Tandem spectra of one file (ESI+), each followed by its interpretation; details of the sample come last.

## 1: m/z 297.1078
70.029 41 C3H4NO+
74.023 27 C2H4NO2+
84.081 8 C5H10N+
85.084 7
91.054 20 C7H7+
95.049 10 C6H7O+
119.049 33 C8H7O+
123.044 32 C7H7O2+
123.055 7 C6H7N2O+
136.076 100 C8H10NO+
147.045 10 C9H7O2+
165.055 45 C9H9O3+
182.081 19 C9H12NO3+
251.103 12 C12H15N2O4+
Tentatively NC(CC(=O)NC(Cc1ccc(O)cc1)C(=O)O)C(=O)O (C13H16N2O6, [M+H]+). tR 10.9 min. CE 50.
Chance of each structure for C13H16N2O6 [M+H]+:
  NC(CC(=O)NC(Cc1ccc(O)cc1)C(=O)O)C(=O)O (0.52)
  Aspartyltyrosine, NC(CC(=O)O)C(=O)NC(Cc1ccc(O)cc1)C(=O)O (0.16)
  none of these (0.32)

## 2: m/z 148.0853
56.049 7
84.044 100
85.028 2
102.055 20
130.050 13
By mass alone: 102.055 C4H8NO2+, 56.049 C3H6N+. The spectrum may be mixed. tR 10.9 min. CE 50.

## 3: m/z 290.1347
58.065 40 C3H8N+
60.056 46
69.070 7 C5H9+
70.065 100 C4H8N+
71.064 6
71.068 41
72.072 9
72.081 9 C4H10N+
84.044 8 C4H6NO+
86.096 72 C5H12N+
87.100 39
88.103 10
112.087 10 C5H10N3+
115.086 5 C5H11N2O+
116.071 14 C5H10NO2+
117.074 14
118.076 10
156.101 6 C8H14NO2+
156.115 6
158.093 8 C6H12N3O2+
159.096 7
160.098 6
175.119 24
176.123 32
177.124 37 C7H17N2O3+
202.108 5
255.173 6
273.183 18
C11H20N3O6+; most likely C11H19N3O6 as [M+H]+. No structure assigned. The spectrum may be mixed. tR 10.9 min. CE 50.

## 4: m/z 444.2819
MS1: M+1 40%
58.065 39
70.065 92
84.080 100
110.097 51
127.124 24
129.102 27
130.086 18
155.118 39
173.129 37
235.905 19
By mass alone: 155.118 C8H15N2O+, 130.086 C6H12NO2+, 129.102 C6H13N2O+, 110.097 C7H12N+, 84.080 C5H10N+, 70.065 C4H8N+, 58.065 C3H8N+. tR 10.9 min. CE 50.

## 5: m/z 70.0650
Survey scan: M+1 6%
41.039 1 C3H5+
43.054 1 C3H7+
68.049 1
70.065 100 C4H8N+ (precursor)
Ion formula C4H8N+; adduct and structure open. May be an in-source fragment. tR 10.9 min. CE 50.

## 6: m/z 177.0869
41.358 12
50.857 9
56.050 42 C3H6N+
57.308 10
58.167 10
60.044 92 C2H6NO+
74.060 100 C3H8NO+
114.623 10
C6H13N2O4+; most likely C6H12N2O4 as [M+H]+. No structure assigned. tR 10.9 min. CE 50.
Chance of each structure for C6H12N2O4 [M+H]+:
  H-Thr-Gly-OH, CC(O)C(N)C(=O)NCC(=O)O (0.19)
  Glycyl-dl-threonine, CC(O)C(NC(=O)CN)C(=O)O (0.12)
  H-ser-ala-oh, CC(NC(=O)C(N)CO)C(=O)O (0.04)
  CNC(CO)C(=O)NCC(=O)O (in silico) (0.03)
  none of these (0.62)

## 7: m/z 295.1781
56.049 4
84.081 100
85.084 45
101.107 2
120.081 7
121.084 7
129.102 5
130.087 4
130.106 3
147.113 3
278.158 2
By mass alone: 129.102 C6H13N2O+, 120.081 C8H10N+, 84.081 C5H10N+. The spectrum may be mixed. tR 10.9 min. CE 50.

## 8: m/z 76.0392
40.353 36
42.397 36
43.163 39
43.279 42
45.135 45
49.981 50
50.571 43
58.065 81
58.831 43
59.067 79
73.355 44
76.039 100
Best ion formula, uncertain: C2H6NO2+. Much of the strong signal is not assigned to this ion. tR 11.0 min. CE 50.

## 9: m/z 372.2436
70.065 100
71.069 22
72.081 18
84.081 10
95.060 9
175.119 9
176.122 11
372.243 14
Tentatively prolylvalylarginine, CC(C)C(NC(=O)C1CCCN1)C(=O)NC(CCCN=C(N)N)C(=O)O or a related isomer (C16H30N6O4, [M+H]+). The selected precursor is its M+1 isotope peak. tR 11.0 min. CE 50.

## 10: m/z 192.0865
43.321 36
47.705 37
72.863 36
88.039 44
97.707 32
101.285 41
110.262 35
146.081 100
C7H14NO5+; most likely C7H13NO5 as [M+H]+. No structure assigned. Much of the strong signal is not assigned to this ion. tR 11.0 min. CE 50.

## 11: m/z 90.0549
44.049 100 C2H6N+
90.055 5 C3H8NO2+ (precursor)
Ion formula C3H8NO2+; adduct and structure open. Class: Carboxylic acids and derivatives. May be an in-source fragment. tR 11.0 min. CE 50.

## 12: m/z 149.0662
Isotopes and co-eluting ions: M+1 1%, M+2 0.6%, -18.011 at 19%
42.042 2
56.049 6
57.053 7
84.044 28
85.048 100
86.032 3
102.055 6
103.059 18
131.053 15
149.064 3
By mass alone: 102.055 C4H8NO2+. tR 11.0 min. CE 50.

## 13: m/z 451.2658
70.065 100 C4H8N+
112.087 18 C5H10N3+
136.076 18 C8H10NO+
174.013 5
179.848 7
275.149 13
338.182 14 C15H24N5O4+
344.836 6
435.061 6
451.268 14 C21H35N6O5+ (precursor)
Tentatively Arg-Tyr-Ile, CCC(C)C(NC(=O)C(Cc1ccc(O)cc1)NC(=O)C(N)CCCN=C(N)N)C(=O)O or a related isomer (C21H34N6O5, [M+H]+). Class: Polypeptides. tR 11.0 min. CE 50.

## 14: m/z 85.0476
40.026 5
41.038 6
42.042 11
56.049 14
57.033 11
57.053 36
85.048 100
Ion formula C4H6NO+; adduct and structure open. The selected precursor is its M+1 isotope peak. The spectrum may be mixed. tR 11.0 min. CE 50.

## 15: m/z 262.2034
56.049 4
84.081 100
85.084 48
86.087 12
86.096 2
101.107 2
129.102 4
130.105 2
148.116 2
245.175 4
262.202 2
[M+H]+ of C12H25N3O3; probably H-Lys-Leu-OH, CC(C)CC(NC(=O)C(N)CCCCN)C(=O)O or a near isomer. Class: Carboxylic acids and derivatives. The selected precursor is its M+2 isotope peak. The spectrum may be mixed. tR 11.0 min. CE 50.

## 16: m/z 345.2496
55.054 7 C4H7+
60.056 11
69.070 4 C5H9+
70.065 78 C4H8N+
71.049 3
72.081 100 C4H10N+
75.055 9 C2H7N2O+
84.081 38 C5H10N+
86.096 52 C5H12N+
112.087 13 C5H10N3+
114.103 3
115.087 4
116.071 11 C5H10NO2+
129.102 11 C6H13N2O+
130.086 18 C6H12NO2+
130.098 4 C5H12N3O+
143.118 32 C7H15N2O+
147.112 15 C6H15N2O2+
157.108 3
158.093 7 C6H12N3O2+
171.113 6 C8H15N2O2+
171.149 13 C9H19N2O+
175.119 26 C6H15N4O2+
183.150 3
225.171 9 C11H21N4O+
246.182 6
310.188 3
328.199 6
C16H33N4O4+; most likely C16H32N4O4 as [M+H]+. No structure assigned. The spectrum may be mixed. tR 11.0 min. CE 50.

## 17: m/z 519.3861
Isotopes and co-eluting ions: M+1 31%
70.065 32 C4H8N+
84.045 27 C4H6NO+
84.081 100 C5H10N+
101.022 25
129.102 35 C6H13N2O+
138.021 25
239.140 30 C12H19N2O3+
[2M+H]+ of C12H25N3O3; probably H-Lys-Leu-OH, CC(C)CC(NC(=O)C(N)CCCCN)C(=O)O or a near isomer. This ion alone may not settle the call. tR 11.0 min. CE 50.

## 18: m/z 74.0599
52.088 2
56.049 92 C3H6N+
57.033 45 C3H5O+
74.060 100 C3H8NO+ (precursor)
C3H8NO+; most likely C3H7NO as [M+H]+. No structure assigned. tR 11.0 min. CE 50.
Chance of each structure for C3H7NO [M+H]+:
  Aminoacetone, CC(=O)CN (0.39)
  Propanamide, CCC(N)=O (0.09)
  2-aminoprop-2-en-1-ol, C=C(N)CO (0.03)
  none of these (0.49)

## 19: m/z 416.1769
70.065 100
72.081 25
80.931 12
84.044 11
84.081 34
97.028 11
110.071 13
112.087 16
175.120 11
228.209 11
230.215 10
By mass alone: 112.087 C5H10N3+, 110.071 C5H8N3+, 97.028 C5H5O2+, 84.081 C5H10N+, 84.044 C4H6NO+, 72.081 C4H10N+, 70.065 C4H8N+. Formula candidates: C16H26N5O8+ (79% of fragment height). tR 11.0 min. CE 50.

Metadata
Organism or sample type: Escherichia coli
MS platform: Thermo Orbitrap Exploris 240
Time: 2 h
Strain: clinical isolate
Material: culture supernatant
Dose: 4x MIC
Data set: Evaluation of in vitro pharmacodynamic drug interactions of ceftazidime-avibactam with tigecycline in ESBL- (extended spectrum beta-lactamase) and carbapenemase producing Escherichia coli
